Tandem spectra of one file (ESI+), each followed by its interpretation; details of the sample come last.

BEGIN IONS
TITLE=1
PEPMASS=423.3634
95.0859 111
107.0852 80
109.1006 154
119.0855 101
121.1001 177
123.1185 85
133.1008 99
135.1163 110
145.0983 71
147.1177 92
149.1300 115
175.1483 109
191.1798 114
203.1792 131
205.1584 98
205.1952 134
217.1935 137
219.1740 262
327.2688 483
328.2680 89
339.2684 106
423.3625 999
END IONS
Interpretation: Likely formula C30H46O ([M+H]+, ion C30H47O+). Eluted at 8.2 min.
Fragment ions: 95.0859 C7H11+; 107.0852 C8H11+; 109.1006 C8H13+; 119.0855 C9H11+; 121.1001 C9H13+; 133.1008 C10H13+; 135.1163 C10H15+; 175.1483 C13H19+; 191.1798 C14H23+; 203.1792 C15H23+; 205.1584 C14H21O+; 205.1952 C15H25+; 219.1740 C15H23O+; 327.2688 C23H35O+ (C7H12 lost); 339.2684 C24H35O+ (C6H12 lost); 423.3625 C30H47O+ (precursor)

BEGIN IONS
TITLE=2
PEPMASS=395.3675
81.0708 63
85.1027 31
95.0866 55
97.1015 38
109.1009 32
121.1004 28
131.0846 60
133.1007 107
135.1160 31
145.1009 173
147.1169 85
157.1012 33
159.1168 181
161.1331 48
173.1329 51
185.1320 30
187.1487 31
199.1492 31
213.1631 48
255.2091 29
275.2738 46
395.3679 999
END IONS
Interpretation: Ion formula probably C29H47+. Likely class: Steroids and steroid derivatives. Eluted at 8.2 min.
Fragment ions: 97.1015 C7H13+; 109.1009 C8H13+; 121.1004 C9H13+; 131.0846 C10H11+; 133.1007 C10H13+; 135.1160 C10H15+; 145.1009 C11H13+; 147.1169 C11H15+; 157.1012 C12H13+; 159.1168 C12H15+; 161.1331 C12H17+; 173.1329 C13H17+; 185.1320 C14H17+; 187.1487 C14H19+; 213.1631 C16H21+; 255.2091 C19H27+; 275.2738 C20H35+; 395.3679 C29H47+ (precursor)
Structure candidates, most likely first: Ikshusterol, CCC(CCC(C)C1CCC2C3C(O)C=C4CC(O)CCC4(C)C3CCC12C)C(C)C as [M+H-2H2O]+, p=19%; Stigmast-4-ene-3,6-diol, CCC(CCC(C)C1CCC2C3CC(O)C4=CC(O)CCC4(C)C3CCC12C)C(C)C as [M+H-2H2O]+, p=4%; CCC(CCC(C)C1CCC2C3C=CC4=CC=CCC4(C)C3CCC12C)C(C)C as [M+H]+, p=4%; other, p=73%

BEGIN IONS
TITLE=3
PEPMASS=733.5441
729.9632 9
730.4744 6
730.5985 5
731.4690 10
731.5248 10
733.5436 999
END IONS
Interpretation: Ion formula probably C38H78NaO11+. Another ion of the same compound would help confirm this. Eluted at 8.2 min.

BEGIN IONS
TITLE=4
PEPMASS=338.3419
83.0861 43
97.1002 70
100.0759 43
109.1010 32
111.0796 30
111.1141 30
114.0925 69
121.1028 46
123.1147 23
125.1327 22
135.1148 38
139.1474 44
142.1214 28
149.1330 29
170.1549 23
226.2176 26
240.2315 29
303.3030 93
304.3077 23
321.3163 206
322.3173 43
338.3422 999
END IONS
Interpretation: The ion is C22H44NO+. A better scan would help confirm this. Eluted at 8.2 min.

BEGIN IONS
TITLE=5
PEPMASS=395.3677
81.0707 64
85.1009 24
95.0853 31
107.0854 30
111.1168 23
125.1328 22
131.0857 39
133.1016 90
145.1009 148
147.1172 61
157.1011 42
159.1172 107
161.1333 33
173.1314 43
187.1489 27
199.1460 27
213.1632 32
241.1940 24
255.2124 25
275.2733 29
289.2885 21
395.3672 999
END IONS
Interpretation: Ion formula probably C29H47+. Likely class: Steroids and steroid derivatives. Eluted at 8.2 min.
Fragment ions: 85.1009 C6H13+; 95.0853 C7H11+; 107.0854 C8H11+; 111.1168 C8H15+; 125.1328 C9H17+; 131.0857 C10H11+; 133.1016 C10H13+; 145.1009 C11H13+; 147.1172 C11H15+; 157.1011 C12H13+; 159.1172 C12H15+; 173.1314 C13H17+; 213.1632 C16H21+; 241.1940 C18H25+; 275.2733 C20H35+; 289.2885 C21H37+; 395.3672 C29H47+ (precursor)
Structure candidates, most likely first: Ikshusterol, CCC(CCC(C)C1CCC2C3C(O)C=C4CC(O)CCC4(C)C3CCC12C)C(C)C as [M+H-2H2O]+, p=19%; Stigmast-4-ene-3,6-diol, CCC(CCC(C)C1CCC2C3CC(O)C4=CC(O)CCC4(C)C3CCC12C)C(C)C as [M+H-2H2O]+, p=4%; CCC(CCC(C)C1CCC2C3C=CC4=CC=CCC4(C)C3CCC12C)C(C)C as [M+H]+, p=4%; other, p=73%

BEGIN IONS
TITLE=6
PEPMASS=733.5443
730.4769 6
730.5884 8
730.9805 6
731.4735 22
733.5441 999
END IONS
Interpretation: Ion formula probably C38H78NaO11+. Another ion of the same compound would help confirm this. Eluted at 8.2 min.

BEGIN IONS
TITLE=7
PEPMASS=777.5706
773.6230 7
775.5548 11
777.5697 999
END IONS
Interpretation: The ion is C40H82NaO12+. Another ion of the same compound would help confirm this. Eluted at 8.2 min.

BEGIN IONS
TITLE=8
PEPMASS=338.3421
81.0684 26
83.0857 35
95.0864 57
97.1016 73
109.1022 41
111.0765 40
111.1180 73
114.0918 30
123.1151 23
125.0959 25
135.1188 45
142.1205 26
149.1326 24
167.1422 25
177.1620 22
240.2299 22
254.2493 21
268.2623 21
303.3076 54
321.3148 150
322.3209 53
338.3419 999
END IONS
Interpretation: Probably FA 22:1 amide, C22H43NO, as [M+H]+. Eluted at 8.2 min.

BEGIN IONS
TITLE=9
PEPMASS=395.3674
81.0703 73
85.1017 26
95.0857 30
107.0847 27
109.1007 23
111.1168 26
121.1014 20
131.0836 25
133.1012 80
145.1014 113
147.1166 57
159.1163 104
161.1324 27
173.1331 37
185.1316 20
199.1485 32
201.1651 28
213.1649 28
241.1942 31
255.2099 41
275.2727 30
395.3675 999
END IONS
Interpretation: Ion formula probably C29H47+. Likely class: Steroids and steroid derivatives. Eluted at 8.2 min.
Fragment ions: 81.0703 C6H9+; 85.1017 C6H13+; 95.0857 C7H11+; 107.0847 C8H11+; 109.1007 C8H13+; 111.1168 C8H15+; 121.1014 C9H13+; 133.1012 C10H13+; 145.1014 C11H13+; 147.1166 C11H15+; 159.1163 C12H15+; 161.1324 C12H17+; 173.1331 C13H17+; 185.1316 C14H17+; 199.1485 C15H19+; 241.1942 C18H25+; 255.2099 C19H27+; 275.2727 C20H35+; 395.3675 C29H47+ (precursor)
Structure candidates, most likely first: Ikshusterol, CCC(CCC(C)C1CCC2C3C(O)C=C4CC(O)CCC4(C)C3CCC12C)C(C)C as [M+H-2H2O]+, p=19%; Stigmast-4-ene-3,6-diol, CCC(CCC(C)C1CCC2C3CC(O)C4=CC(O)CCC4(C)C3CCC12C)C(C)C as [M+H-2H2O]+, p=4%; CCC(CCC(C)C1CCC2C3C=CC4=CC=CCC4(C)C3CCC12C)C(C)C as [M+H]+, p=4%; other, p=73%

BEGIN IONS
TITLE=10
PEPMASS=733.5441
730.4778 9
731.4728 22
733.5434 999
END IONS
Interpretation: Ion formula probably C38H78NaO11+. Another ion of the same compound would help confirm this. Eluted at 8.2 min.

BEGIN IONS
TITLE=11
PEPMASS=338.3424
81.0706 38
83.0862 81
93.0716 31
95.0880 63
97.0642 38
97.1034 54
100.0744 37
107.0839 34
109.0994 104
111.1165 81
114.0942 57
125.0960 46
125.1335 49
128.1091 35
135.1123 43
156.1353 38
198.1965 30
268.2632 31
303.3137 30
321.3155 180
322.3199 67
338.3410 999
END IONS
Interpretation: A weak lead: FA 22:1 amide, C22H43NO, [M+H]+. Eluted at 8.2 min.

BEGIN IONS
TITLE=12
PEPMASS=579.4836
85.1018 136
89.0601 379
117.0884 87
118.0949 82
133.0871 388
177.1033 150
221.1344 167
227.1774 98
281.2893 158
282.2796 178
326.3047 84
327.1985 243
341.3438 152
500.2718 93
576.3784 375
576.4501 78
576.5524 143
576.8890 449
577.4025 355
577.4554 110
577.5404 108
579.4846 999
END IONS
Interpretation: Ion formula probably C32H67O8+. Eluted at 8.3 min.

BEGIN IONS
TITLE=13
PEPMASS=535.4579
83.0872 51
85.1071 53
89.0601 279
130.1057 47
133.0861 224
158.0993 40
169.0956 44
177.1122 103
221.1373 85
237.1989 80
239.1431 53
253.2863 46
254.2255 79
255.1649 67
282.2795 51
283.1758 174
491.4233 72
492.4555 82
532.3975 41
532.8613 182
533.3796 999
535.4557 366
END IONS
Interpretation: The ion is C30H63O7+. A better scan would help confirm this. Eluted at 8.3 min.

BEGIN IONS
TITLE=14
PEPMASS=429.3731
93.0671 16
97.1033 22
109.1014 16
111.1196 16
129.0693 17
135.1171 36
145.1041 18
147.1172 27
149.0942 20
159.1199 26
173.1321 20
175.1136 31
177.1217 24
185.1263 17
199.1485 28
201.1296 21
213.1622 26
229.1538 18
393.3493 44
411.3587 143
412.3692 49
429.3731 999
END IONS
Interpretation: The ion is C29H49O2+. Eluted at 8.3 min.

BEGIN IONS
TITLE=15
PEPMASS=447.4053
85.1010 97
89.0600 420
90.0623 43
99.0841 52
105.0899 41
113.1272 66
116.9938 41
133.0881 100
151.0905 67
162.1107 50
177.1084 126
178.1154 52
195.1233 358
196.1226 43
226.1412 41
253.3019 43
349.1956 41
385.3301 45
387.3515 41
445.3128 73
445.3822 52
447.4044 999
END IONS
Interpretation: Likely formula C26H54O5 ([M+H]+, ion C26H55O5+). A better scan would help confirm this. Eluted at 8.3 min.
Fragment ions: 85.1010 C6H13+; 105.0899 C5H13O2+; 195.1233 C8H19O5+; 385.3301 C23H45O4+ (C3H10O lost); 447.4044 C26H55O5+ (precursor)
Structure candidates for C26H54O5 [M+H]+, most likely first: 2-[2-[2-(2-octadecoxyethoxy)ethoxy]ethoxy]ethanol, CCCCCCCCCCCCCCCCCCOCCOCCOCCOCCO, p=28%; 1-[2-[2-[2-(2-octoxyethoxy)ethoxy]ethoxy]ethoxy]decane, CCCCCCCCCCOCCOCCOCCOCCOCCCCCCCC, p=4%; 1-[2-[2-[2-(2-hexoxyethoxy)ethoxy]ethoxy]ethoxy]dodecane, CCCCCCCCCCCCOCCOCCOCCOCCOCCCCCC, p=4%; 1-[2-[2-[2-(2-pentoxyethoxy)ethoxy]ethoxy]ethoxy]tridecane, CCCCCCCCCCCCCOCCOCCOCCOCCOCCCCC, p=4%; other, p=60%

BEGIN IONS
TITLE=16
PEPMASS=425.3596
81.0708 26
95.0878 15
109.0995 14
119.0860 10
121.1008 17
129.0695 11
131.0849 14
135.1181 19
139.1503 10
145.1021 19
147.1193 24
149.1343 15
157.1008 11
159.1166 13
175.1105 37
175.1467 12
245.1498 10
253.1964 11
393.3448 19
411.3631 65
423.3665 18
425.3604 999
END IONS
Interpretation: The ion is C24H50NaO4+. Another ion of the same compound would help confirm this. Eluted at 8.4 min.

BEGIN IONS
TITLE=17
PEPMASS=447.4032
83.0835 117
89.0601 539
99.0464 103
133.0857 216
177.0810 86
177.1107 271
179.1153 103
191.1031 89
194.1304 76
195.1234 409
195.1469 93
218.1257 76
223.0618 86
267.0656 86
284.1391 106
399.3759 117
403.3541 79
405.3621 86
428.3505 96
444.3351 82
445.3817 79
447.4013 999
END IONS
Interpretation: Ion formula probably C26H55O5+. A better scan would help confirm this. Eluted at 8.4 min.

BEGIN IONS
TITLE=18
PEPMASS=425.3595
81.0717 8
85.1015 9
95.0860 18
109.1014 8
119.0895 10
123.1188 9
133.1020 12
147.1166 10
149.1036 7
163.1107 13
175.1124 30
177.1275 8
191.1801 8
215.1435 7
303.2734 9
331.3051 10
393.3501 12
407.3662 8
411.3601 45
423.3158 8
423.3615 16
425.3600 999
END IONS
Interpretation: The ion is C24H50NaO4+. Another ion of the same compound would help confirm this. Eluted at 8.4 min.

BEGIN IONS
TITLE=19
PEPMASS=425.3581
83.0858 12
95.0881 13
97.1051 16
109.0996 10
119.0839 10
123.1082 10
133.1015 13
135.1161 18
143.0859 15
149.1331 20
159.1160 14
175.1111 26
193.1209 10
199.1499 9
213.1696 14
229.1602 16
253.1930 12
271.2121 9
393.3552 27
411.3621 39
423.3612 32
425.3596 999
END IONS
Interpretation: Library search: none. No confident formula. Fragments with one fitting formula: 159.1160 C12H15+, 143.0859 C11H11+, 135.1161 C10H15+, 133.1015 C10H13+, 83.0858 C6H11+. Eluted at 8.4 min.

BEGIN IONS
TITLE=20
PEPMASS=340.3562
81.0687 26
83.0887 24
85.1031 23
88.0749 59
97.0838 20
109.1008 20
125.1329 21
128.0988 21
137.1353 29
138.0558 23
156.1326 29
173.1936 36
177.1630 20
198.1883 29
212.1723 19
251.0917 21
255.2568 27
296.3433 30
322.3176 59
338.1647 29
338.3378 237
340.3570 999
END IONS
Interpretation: The ion is C22H46NO+. A better scan would help confirm this. Eluted at 8.4 min.

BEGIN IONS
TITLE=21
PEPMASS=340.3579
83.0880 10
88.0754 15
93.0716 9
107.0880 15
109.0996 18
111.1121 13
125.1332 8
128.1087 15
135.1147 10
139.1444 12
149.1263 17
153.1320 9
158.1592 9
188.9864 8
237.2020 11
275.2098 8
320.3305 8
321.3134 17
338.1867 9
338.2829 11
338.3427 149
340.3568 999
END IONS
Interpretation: Ion formula probably C22H46NO+. Eluted at 8.4 min.

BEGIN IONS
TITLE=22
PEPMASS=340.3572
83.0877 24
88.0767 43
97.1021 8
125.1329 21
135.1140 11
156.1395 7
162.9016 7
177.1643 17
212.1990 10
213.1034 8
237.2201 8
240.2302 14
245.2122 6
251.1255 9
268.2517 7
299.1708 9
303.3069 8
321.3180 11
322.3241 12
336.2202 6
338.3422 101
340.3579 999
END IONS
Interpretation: Ion formula probably C22H46NO+. A better scan would help confirm this. Eluted at 8.4 min.
